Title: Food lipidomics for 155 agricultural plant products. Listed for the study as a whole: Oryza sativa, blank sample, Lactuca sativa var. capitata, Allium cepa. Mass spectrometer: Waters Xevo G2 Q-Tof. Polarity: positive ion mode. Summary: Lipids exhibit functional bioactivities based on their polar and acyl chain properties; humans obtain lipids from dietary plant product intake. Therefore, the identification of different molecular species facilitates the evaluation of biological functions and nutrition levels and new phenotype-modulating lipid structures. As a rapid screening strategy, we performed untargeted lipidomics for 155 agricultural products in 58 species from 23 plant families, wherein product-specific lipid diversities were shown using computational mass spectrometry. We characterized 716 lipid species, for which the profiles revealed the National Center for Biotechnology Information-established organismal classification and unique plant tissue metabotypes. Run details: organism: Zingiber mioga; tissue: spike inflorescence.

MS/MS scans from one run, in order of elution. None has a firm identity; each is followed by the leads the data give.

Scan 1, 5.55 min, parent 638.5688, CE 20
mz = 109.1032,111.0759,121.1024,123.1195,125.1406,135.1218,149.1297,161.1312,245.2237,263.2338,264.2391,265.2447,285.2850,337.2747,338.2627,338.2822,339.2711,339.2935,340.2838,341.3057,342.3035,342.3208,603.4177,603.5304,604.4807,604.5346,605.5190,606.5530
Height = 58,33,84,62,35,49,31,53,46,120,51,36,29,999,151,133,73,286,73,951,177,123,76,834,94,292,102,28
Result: The ion is C39H76NO5+. Likely class: Glycerolipids. This scan alone may not settle the call.
Annotated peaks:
- 337.2747: C21H37O3+
- 339.2935: C24H37N+•
- 340.2838: C20H38NO3+
- 341.3057: C21H41O3+

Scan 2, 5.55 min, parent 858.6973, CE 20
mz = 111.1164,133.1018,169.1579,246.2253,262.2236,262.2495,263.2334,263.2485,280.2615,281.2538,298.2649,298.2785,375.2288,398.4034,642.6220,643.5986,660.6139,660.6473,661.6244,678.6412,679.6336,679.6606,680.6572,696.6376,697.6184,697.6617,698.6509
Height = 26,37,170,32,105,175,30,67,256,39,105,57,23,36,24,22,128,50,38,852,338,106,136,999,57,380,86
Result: Ion C49H96NO10+, likely [M+H]+ of C49H95NO10; structure open. Likely class: Sphingolipids. This scan alone may not settle the call.
Annotated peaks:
- 169.1579: C11H21O+
- 298.2649: C22H34+•
- 660.6139: C39H82NO6+
- 660.6473: C47H82N+
- 678.6412: C43H84NO4+
- 679.6606: C44H87O4+
- 680.6572: C43H86NO4+
- 696.6376: C47H84O3+•

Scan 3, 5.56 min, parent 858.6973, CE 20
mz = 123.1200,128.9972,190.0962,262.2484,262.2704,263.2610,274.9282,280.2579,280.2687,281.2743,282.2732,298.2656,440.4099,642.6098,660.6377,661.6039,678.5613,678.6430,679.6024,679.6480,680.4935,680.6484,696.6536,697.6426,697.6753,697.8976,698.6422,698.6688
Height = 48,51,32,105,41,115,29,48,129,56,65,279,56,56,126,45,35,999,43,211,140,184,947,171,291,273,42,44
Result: Ion C49H96NO10+, likely [M+H]+ of C49H95NO10; structure open. Likely class: Sphingolipids.
Annotated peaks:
- 298.2656: C22H34+•
- 440.4099: C27H54NO3+
- 678.6430: C43H84NO4+
- 679.6024: C46H79O3+
- 680.6484: C47H84O2+•
- 696.6536: C43H86NO5+
- 697.6753: C47H87NO2+•
- 698.6688: C43H88NO5+

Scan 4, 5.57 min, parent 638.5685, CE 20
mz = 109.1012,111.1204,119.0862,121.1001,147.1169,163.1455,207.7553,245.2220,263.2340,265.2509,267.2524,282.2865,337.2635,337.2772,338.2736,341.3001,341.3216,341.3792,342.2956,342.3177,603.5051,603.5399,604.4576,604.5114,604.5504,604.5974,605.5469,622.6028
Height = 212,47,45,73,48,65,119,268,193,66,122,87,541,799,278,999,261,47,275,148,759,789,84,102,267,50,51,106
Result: The ion is C39H76NO5+. Much of the strong signal is not assigned to this ion.

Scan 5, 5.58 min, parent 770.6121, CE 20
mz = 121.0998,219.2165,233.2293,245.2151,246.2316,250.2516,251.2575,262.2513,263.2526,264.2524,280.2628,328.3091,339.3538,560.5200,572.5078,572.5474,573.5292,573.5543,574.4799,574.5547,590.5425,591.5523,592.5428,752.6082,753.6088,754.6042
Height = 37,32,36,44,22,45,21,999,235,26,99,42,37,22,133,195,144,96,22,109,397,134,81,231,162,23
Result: Ion formula probably C44H84NO9+. This ion alone may not settle the call.

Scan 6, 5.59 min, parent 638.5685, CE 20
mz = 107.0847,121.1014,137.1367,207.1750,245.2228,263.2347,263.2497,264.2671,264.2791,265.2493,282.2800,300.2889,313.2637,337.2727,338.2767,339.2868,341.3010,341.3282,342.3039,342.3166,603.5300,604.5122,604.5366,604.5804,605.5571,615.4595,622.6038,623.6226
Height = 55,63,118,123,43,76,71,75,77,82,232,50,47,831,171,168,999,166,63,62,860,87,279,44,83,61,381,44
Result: The ion is C39H76NO5+. This scan alone may not settle the call.

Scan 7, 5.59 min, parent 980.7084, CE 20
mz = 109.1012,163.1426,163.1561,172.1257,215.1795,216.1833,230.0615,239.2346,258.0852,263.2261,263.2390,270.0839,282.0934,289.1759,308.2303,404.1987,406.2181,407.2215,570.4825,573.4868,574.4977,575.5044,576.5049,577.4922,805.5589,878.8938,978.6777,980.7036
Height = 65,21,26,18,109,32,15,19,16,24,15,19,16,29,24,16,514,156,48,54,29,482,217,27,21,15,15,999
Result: Fragments with one fitting formula: 163.1561 C6H19N4O+, 109.1012 C8H13+. Formula: undetermined. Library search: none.

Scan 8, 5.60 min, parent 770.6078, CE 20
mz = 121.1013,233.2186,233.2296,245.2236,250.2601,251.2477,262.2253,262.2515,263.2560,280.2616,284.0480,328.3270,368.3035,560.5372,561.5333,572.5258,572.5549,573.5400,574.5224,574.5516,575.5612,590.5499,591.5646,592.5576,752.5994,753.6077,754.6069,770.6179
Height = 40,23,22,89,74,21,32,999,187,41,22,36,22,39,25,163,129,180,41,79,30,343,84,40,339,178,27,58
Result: Tentatively the lipid HexCer 38:2;O3 (C44H83NO9, [M+H]+).
Annotated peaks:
- 121.1013: C9H13+
- 262.2515: C18H32N+
- 572.5258: C34H70NO5+
- 572.5549: C39H72O2+•
- 573.5400: C42H69+
- 574.5224: C37H68NO3+
- 590.5499: C38H72NO3+
- 752.5994: C44H82NO8+ (H2O lost)
- 753.6077: C44H83NO8+•
- 770.6179: precursor

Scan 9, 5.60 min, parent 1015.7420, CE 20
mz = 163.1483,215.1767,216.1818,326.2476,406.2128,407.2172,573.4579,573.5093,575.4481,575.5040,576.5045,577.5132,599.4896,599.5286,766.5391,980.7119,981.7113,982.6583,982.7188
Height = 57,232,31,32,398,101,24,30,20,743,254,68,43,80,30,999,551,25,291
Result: Mass differences fit H2O + NH3 to 980.7119. Fragments with one fitting formula: 163.1483 C12H19+. Formula: undetermined. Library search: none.

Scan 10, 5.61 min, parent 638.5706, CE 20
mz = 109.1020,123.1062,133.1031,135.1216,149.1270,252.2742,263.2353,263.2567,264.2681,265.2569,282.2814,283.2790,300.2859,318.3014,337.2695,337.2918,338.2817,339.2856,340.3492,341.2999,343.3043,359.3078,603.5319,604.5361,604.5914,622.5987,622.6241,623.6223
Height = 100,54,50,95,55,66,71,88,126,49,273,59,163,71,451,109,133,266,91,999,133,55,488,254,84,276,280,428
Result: The ion is C39H76NO5+. Much of the strong signal is not assigned to this ion.

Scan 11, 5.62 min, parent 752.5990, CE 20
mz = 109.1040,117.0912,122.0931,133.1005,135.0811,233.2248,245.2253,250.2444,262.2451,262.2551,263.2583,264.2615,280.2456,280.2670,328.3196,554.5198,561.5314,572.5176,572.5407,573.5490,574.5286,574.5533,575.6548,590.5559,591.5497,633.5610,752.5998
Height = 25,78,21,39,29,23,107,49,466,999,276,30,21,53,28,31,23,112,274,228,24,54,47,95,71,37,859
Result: Ion formula probably C44H82NO8+. This ion alone may not settle the call.

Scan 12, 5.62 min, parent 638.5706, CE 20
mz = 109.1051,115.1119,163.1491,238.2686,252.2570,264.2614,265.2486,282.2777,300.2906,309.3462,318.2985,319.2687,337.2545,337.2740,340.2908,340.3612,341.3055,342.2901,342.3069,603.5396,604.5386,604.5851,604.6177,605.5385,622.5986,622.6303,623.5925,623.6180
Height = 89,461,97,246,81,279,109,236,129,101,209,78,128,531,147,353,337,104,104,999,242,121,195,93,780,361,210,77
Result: The ion is C39H76NO5+.

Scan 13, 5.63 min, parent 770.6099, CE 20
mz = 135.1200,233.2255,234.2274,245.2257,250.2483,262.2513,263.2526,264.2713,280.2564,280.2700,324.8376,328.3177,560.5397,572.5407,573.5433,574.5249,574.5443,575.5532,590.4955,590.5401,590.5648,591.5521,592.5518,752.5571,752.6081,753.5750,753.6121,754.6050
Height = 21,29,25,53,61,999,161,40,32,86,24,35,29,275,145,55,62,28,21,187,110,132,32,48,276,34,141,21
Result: Ion formula probably C44H84NO9+. This ion alone may not settle the call.

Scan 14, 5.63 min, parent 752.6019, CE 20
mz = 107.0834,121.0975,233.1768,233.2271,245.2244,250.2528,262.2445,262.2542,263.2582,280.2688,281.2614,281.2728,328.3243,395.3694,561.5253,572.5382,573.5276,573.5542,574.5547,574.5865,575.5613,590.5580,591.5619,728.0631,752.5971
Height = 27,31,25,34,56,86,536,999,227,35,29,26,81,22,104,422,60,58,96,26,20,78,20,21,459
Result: Ion C44H82NO8+, likely [M+H]+ of C44H81NO8; structure open. Likely class: Sphingolipids.
Annotated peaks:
- 250.2528: C17H32N+
- 262.2542: C18H32N+
- 561.5253: C37H69O3+
- 572.5382: C38H70NO2+
- 574.5547: C38H72NO2+
- 752.5971: precursor

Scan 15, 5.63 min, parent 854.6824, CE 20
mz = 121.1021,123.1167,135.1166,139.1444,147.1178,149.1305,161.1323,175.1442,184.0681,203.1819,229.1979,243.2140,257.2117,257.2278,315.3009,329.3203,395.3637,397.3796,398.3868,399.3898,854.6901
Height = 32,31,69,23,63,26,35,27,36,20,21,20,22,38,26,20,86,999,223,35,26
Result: The ion is C53H92NO7+. This scan alone may not settle the call.

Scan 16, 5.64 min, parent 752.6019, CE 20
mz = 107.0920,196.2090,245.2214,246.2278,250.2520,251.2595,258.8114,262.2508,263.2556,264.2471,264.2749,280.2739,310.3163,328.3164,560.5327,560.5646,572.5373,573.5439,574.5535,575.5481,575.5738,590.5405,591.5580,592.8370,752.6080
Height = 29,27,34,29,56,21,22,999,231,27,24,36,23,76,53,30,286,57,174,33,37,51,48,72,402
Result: The ion is C44H82NO8+. This scan alone may not settle the call.

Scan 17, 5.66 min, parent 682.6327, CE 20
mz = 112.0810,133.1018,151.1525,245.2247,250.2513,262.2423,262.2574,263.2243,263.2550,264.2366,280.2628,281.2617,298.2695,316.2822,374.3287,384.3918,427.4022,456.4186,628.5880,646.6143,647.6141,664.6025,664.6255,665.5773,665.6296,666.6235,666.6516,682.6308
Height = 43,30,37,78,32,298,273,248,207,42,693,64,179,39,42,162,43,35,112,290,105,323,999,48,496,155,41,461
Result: Likely the lipid Cer 42:1;O4 (C42H83NO5, [M+H]+).
Annotated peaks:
- 263.2243: C17H29NO+•
- 280.2628: C18H34NO+
- 374.3287: C21H44NO4+
- 628.5880: C38H78NO5+ (C4H6 lost)
- 646.6143: C42H80NO3+ (2 H2O lost)
- 664.6255: C42H82NO4+ (H2O lost)
- 682.6308: precursor

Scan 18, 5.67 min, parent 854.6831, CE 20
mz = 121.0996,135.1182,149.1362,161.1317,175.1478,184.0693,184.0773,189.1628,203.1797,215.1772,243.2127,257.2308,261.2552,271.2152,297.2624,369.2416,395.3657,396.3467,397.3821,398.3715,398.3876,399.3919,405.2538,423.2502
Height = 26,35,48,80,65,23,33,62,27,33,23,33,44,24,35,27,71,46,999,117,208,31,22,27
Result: [M+NH4]+ of C53H88O7: CCC=CCC=CCC=CCCCCCCCC(=O)OCC1OC(OC2CCC3(C)C(=CCC4C3CCC3(C)C(C(C)CCC(CC)C(C)C)CCC43)C2)C(O)C(O)C1O, or an isomer much like it. Likely class: Steroids and steroid derivatives. This scan alone may not settle the call.
Ranked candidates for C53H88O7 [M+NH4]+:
- CCC=CCC=CCC=CCCCCCCCC(=O)OCC1OC(OC2CCC3(C)C(=CCC4C3CCC3(C)C(C(C)CCC(CC)C(C)C)CCC43)C2)C(O)C(O)C1O: 0.24
- other: 0.76
Annotated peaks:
- 161.1317: C12H17+
- 175.1478: C13H19+
- 189.1628: C14H21+
- 395.3657: C29H47+
- 396.3467: C24H46NO3+
- 397.3821: C29H49+

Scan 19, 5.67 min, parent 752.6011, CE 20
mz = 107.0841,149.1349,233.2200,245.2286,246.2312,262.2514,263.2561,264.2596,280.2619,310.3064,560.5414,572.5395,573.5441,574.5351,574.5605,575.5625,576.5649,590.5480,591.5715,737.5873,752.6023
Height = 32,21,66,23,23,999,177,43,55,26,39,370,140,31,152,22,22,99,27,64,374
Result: The ion is C44H82NO8+. This scan alone may not settle the call.
